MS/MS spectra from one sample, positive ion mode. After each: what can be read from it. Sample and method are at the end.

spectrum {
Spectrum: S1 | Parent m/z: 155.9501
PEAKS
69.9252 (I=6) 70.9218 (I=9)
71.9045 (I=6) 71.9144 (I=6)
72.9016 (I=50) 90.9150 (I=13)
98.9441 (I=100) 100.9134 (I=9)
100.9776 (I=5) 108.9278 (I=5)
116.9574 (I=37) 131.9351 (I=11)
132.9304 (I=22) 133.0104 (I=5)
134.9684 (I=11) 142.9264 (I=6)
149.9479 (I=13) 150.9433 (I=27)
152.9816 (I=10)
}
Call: Reads as inorganic or metal-containing ion. (p = 0.80). RT 501 s.

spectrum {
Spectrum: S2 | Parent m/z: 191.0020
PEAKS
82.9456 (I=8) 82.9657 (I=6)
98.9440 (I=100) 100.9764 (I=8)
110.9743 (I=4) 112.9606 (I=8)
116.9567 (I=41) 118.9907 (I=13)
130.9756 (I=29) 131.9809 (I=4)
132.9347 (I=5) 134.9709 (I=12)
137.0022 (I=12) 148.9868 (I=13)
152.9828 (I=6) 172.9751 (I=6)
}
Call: Reads as inorganic or metal-containing ion. (p = 0.80). RT 502 s.

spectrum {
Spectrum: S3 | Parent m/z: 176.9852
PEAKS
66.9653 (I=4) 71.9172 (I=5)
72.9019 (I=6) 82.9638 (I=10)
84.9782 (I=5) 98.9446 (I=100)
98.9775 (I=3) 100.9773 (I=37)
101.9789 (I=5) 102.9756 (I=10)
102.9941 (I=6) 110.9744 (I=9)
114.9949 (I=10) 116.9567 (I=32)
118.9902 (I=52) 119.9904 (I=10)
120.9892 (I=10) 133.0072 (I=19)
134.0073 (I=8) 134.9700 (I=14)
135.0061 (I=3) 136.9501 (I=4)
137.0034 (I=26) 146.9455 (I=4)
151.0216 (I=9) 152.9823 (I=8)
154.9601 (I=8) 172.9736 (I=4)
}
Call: Reads as inorganic or metal-containing ion. (p = 0.80). RT 503 s.

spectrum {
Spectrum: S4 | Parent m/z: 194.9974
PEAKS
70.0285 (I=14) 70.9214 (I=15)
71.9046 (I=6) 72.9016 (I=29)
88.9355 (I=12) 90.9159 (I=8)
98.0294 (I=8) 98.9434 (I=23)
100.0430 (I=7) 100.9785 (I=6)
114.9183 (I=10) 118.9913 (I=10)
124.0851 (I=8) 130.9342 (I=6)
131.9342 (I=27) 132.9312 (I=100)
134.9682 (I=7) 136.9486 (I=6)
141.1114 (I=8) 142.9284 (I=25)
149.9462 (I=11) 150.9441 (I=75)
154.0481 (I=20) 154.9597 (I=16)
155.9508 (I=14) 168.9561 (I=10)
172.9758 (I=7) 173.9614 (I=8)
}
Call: Reads as inorganic or metal-containing ion. (p = 0.80). RT 503 s.

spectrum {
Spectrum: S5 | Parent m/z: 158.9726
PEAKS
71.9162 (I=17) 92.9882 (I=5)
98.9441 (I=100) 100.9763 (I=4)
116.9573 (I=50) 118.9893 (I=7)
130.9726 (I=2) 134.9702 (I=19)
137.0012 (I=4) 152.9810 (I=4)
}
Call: Reads as inorganic or metal-containing ion. (p = 0.80). RT 511 s.

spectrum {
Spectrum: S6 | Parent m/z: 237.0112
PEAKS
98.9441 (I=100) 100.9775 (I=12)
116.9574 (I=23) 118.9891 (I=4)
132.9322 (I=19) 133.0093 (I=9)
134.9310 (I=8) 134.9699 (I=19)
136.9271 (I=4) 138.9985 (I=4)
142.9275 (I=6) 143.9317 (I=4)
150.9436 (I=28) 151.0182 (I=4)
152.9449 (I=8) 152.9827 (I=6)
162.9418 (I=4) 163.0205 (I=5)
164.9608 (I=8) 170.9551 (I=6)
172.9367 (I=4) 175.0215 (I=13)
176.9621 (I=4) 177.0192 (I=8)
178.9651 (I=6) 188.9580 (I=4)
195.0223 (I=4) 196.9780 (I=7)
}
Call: Reads as inorganic or metal-containing ion. (p = 0.80). RT 513 s.

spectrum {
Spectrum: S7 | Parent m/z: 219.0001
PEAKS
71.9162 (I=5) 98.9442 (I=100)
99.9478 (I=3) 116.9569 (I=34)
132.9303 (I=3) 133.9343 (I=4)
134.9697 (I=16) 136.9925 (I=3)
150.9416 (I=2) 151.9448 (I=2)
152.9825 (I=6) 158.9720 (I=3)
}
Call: Reads as inorganic or metal-containing ion. (p = 0.80). RT 554 s.

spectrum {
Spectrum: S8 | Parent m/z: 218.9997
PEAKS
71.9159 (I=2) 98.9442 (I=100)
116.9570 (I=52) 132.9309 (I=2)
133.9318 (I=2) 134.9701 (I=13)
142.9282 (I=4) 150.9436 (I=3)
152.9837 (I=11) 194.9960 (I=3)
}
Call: Reads as inorganic or metal-containing ion. (p = 0.80). RT 575 s.

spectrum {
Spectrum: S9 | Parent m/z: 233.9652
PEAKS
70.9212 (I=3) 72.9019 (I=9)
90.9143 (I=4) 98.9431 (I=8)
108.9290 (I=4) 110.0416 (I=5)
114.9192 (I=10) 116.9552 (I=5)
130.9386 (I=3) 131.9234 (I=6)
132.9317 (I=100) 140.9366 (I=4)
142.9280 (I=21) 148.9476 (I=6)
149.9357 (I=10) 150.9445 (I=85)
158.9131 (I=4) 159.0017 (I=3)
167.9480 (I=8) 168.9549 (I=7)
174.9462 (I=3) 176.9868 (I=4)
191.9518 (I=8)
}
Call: Reads as inorganic or metal-containing ion. (p = 0.80). RT 579 s.

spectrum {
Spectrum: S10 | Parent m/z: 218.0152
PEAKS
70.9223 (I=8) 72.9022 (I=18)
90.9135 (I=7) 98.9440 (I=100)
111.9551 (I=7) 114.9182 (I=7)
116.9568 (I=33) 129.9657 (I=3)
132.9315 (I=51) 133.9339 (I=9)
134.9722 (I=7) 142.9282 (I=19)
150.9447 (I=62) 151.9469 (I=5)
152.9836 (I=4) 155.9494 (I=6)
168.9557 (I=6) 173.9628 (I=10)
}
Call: Reads as inorganic or metal-containing ion. (p = 0.80). RT 587 s.

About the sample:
Acquired on: impact HD
Preparation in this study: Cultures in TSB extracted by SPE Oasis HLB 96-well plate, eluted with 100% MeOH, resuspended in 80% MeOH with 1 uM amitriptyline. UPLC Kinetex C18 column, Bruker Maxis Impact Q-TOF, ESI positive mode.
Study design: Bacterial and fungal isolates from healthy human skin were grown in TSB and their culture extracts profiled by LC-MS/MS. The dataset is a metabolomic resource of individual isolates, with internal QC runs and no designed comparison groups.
Run type: pooled QC
Title: Human Skin Microbiome Isolates
Keywords: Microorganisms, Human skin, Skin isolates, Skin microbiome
